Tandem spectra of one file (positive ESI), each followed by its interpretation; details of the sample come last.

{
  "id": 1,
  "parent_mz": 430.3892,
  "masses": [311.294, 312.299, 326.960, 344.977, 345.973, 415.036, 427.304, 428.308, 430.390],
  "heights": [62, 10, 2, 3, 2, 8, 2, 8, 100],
  "ion": ["C20H39O2+", "", "", "", "", "", "", "", "C25H52NO4+ precursor"]
}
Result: Best ion formula, uncertain: C25H52NO4+. tR 8.8 min.

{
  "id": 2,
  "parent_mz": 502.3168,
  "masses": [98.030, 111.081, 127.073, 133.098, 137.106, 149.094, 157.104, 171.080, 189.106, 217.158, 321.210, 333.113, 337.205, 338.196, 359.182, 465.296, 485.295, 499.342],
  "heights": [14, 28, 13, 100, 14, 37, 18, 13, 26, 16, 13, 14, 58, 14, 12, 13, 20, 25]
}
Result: Best ion formula, uncertain: C29H44NO6+. Some main peaks are unassigned, so the spectrum may be mixed. tR 9.0 min.

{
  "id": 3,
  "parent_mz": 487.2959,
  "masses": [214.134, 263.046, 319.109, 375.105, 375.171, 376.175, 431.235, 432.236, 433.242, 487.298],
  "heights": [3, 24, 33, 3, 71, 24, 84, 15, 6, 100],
  "ion": ["", "", "C17H20O4P+", "", "C21H28O4P+", "", "C25H36O4P+ (loss of C4H8)", "", "", "C29H44O4P+ precursor"]
}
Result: Tentatively CC(C)(C)c1cc2c(c(C(C)(C)C)c1)OP(=O)(O)Oc1c(cc(C(C)(C)C)cc1C(C)(C)C)C2 (C29H43O4P, [M+H]+). tR 8.9 min.
Structure candidates for C29H43O4P [M+H]+, most likely first: CC(C)(C)c1cc2c(c(C(C)(C)C)c1)OP(=O)(O)Oc1c(cc(C(C)(C)C)cc1C(C)(C)C)C2 (55%); COP1(=O)Oc2c(cc(C(C)(C)C)cc2C(C)(C)C)-c2cc(C(C)(C)C)cc(C(C)(C)C)c2O1 (3%); CC(C)(C)c1cc(C(C)(C)C)c2cc1Cc1cc(c(C(C)(C)C)cc1C(C)(C)C)OP(=O)(O)O2 (3%); other (39%)

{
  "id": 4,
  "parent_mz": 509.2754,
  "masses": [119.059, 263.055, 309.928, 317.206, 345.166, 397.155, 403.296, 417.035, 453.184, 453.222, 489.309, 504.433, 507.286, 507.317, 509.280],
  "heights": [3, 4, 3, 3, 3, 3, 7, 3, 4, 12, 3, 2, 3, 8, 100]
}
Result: Best ion formula, uncertain: C29H43NaO4P+. Another ion of the same compound would help confirm this. tR 8.8 min.

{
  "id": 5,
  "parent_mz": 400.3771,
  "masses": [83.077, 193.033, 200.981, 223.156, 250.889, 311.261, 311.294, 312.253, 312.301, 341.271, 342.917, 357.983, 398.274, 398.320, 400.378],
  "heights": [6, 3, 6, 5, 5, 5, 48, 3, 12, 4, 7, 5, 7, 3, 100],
  "ion": ["", "", "", "", "", "", "C20H39O2+ (loss of C4H11NO)", "", "", "", "", "", "", "", "C24H50NO3+ precursor"]
}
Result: Best ion formula, uncertain: C24H50NO3+. tR 9.1 min.
Structure candidates, most likely first: Lauric anhydride, CCCCCCCCCCCC(=O)OC(=O)CCCCCCCCCCC as [M+NH4]+ (19%); 2-hydroxyethyl-dimethyl-(2-octadecanoyloxyethyl)azanium, CCCCCCCCCCCCCCCCCC(=O)OCC[N+](C)(C)CCO as [M]+ (4%); other (77%)

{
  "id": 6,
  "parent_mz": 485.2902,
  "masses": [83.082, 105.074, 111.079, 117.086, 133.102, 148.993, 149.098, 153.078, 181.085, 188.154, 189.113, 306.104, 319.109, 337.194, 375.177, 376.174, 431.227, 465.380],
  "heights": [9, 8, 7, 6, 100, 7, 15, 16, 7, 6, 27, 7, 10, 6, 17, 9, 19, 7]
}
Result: Best ion formula, uncertain: C29H41O6+. tR 9.0 min.

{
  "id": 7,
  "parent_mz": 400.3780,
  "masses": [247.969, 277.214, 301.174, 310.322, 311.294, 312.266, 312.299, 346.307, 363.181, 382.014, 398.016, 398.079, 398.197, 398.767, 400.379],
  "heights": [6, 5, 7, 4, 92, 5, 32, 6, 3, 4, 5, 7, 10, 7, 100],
  "ion": ["", "", "", "", "C20H39O2+ (loss of C4H11NO)", "", "", "", "", "", "", "", "", "", "C24H50NO3+ precursor"]
}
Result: Best ion formula, uncertain: C24H50NO3+. tR 9.1 min.

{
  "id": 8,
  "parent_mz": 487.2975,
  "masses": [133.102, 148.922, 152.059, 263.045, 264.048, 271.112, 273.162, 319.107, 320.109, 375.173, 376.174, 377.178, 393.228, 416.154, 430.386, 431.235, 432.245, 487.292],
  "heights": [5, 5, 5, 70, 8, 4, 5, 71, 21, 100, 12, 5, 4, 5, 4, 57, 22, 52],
  "ion": ["C10H13+", "", "", "C13H12O4P+", "", "", "C14H26O3P+", "C17H20O4P+", "", "C21H28O4P+", "", "", "", "", "", "C25H36O4P+ (loss of C4H8)", "", "C29H44O4P+ precursor"]
}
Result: Tentatively CC(C)(C)c1cc2c(c(C(C)(C)C)c1)OP(=O)(O)Oc1c(cc(C(C)(C)C)cc1C(C)(C)C)C2 (C29H43O4P, [M+H]+). tR 8.9 min.
Structure candidates for C29H43O4P [M+H]+, most likely first: CC(C)(C)c1cc2c(c(C(C)(C)C)c1)OP(=O)(O)Oc1c(cc(C(C)(C)C)cc1C(C)(C)C)C2 (54%); COP1(=O)Oc2c(cc(C(C)(C)C)cc2C(C)(C)C)-c2cc(C(C)(C)C)cc(C(C)(C)C)c2O1 (3%); CC(C)(C)c1cc(C(C)(C)C)c2cc1Cc1cc(c(C(C)(C)C)cc1C(C)(C)C)OP(=O)(O)O2 (3%); other (40%)

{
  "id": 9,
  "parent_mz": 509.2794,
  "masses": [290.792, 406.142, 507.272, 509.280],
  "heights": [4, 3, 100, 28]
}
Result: Best ion formula, uncertain: C29H43NaO4P+. Another ion of the same compound would help confirm this. Some main peaks are unassigned, so the spectrum may be mixed. tR 9.0 min.

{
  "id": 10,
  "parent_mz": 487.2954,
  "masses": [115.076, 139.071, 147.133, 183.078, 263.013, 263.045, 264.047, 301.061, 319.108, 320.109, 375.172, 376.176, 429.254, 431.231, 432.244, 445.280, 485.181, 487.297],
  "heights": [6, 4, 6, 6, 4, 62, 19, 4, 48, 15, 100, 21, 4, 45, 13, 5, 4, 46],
  "ion": ["", "", "", "C6H16O4P+", "", "C13H12O4P+", "", "", "C17H20O4P+", "", "C21H28O4P+", "", "C26H38O3P+ (loss of C3H6O)", "C25H36O4P+ (loss of C4H8)", "", "", "", "C29H44O4P+ precursor"]
}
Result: Tentatively CC(C)(C)c1cc2c(c(C(C)(C)C)c1)OP(=O)(O)Oc1c(cc(C(C)(C)C)cc1C(C)(C)C)C2 (C29H43O4P, [M+H]+). tR 8.8 min.
Structure candidates for C29H43O4P [M+H]+, most likely first: CC(C)(C)c1cc2c(c(C(C)(C)C)c1)OP(=O)(O)Oc1c(cc(C(C)(C)C)cc1C(C)(C)C)C2 (54%); COP1(=O)Oc2c(cc(C(C)(C)C)cc2C(C)(C)C)-c2cc(C(C)(C)C)cc(C(C)(C)C)c2O1 (3%); CC(C)(C)c1cc(C(C)(C)C)c2cc1Cc1cc(c(C(C)(C)C)cc1C(C)(C)C)OP(=O)(O)O2 (3%); other (40%)

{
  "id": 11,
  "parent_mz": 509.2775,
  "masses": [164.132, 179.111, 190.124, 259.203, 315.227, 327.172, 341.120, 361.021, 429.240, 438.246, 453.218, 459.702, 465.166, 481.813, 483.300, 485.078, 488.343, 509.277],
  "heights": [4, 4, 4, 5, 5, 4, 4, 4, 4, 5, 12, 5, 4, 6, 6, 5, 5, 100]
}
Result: Best ion formula, uncertain: C29H43NaO4P+. Another ion of the same compound would help confirm this. tR 8.8 min.

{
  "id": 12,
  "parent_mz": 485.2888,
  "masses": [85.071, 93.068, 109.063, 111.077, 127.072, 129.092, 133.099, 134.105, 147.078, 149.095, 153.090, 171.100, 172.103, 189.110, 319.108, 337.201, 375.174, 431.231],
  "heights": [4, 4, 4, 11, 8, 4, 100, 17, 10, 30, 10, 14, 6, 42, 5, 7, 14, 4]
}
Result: Composition C29H41O6+; not identified further. Some main peaks are unassigned, so the spectrum may be mixed. tR 9.0 min.

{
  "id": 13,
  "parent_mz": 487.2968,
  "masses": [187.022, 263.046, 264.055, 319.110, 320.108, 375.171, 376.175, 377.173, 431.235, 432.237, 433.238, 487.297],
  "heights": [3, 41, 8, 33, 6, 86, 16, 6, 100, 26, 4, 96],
  "ion": ["", "C13H12O4P+", "", "C17H20O4P+", "", "C21H28O4P+", "", "", "C25H36O4P+ (loss of C4H8)", "", "", "C29H44O4P+ precursor"]
}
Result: Tentatively CC(C)(C)c1cc2c(c(C(C)(C)C)c1)OP(=O)(O)Oc1c(cc(C(C)(C)C)cc1C(C)(C)C)C2 (C29H43O4P, [M+H]+). Class: Organic phosphoric acids and derivatives. tR 8.8 min.
Structure candidates for C29H43O4P [M+H]+, most likely first: CC(C)(C)c1cc2c(c(C(C)(C)C)c1)OP(=O)(O)Oc1c(cc(C(C)(C)C)cc1C(C)(C)C)C2 (56%); COP1(=O)Oc2c(cc(C(C)(C)C)cc2C(C)(C)C)-c2cc(C(C)(C)C)cc(C(C)(C)C)c2O1 (3%); CC(C)(C)c1cc(C(C)(C)C)c2cc1Cc1cc(c(C(C)(C)C)cc1C(C)(C)C)OP(=O)(O)O2 (3%); other (38%)

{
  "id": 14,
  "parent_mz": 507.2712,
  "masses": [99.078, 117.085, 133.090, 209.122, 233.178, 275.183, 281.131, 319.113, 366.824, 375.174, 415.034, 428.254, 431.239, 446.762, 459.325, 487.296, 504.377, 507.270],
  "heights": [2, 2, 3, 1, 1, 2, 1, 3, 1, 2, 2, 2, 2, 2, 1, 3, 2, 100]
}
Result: Best ion formula, uncertain: C29H40NaO6+. Another ion of the same compound would help confirm this. tR 9.0 min.

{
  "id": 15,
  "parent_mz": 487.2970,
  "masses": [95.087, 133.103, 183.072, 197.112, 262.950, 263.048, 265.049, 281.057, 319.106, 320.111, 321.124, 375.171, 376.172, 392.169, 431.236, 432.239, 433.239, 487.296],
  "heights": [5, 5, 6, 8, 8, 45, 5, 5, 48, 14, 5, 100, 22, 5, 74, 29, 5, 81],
  "ion": ["", "", "", "", "", "", "", "", "C17H20O4P+", "", "C17H22O4P+", "C21H28O4P+", "", "", "C25H36O4P+ (loss of C4H8)", "", "", "C29H44O4P+ precursor"]
}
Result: C29H44O4P+; most likely C29H43O4P as [M+H]+. No structure assigned. tR 8.9 min.
Structure candidates for C29H43O4P [M+H]+, most likely first: CC(C)(C)c1cc2c(c(C(C)(C)C)c1)OP(=O)(O)Oc1c(cc(C(C)(C)C)cc1C(C)(C)C)C2 (53%); CC(C)(C)c1ccc2c(C(C)(C)C)c1Cc1c(C(C)(C)C)ccc(c1C(C)(C)C)OP(=O)(O)O2 (4%); COP1(=O)Oc2c(cc(C(C)(C)C)cc2C(C)(C)C)-c2cc(C(C)(C)C)cc(C(C)(C)C)c2O1 (4%); CC(C)(C)c1cc2c(c(C(C)(C)C)c1)Cc1c(cc(C(C)(C)C)cc1C(C)(C)C)OP(=O)(O)O2 (4%); other (35%)

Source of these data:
Organism or sample type: Citrus sinensis
MS platform: maXis 4G
Study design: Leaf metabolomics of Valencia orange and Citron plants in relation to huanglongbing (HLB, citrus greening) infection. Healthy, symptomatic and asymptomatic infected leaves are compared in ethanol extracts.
Extract: ethanol
Material: leaf
Strain: Valencia orange
Study: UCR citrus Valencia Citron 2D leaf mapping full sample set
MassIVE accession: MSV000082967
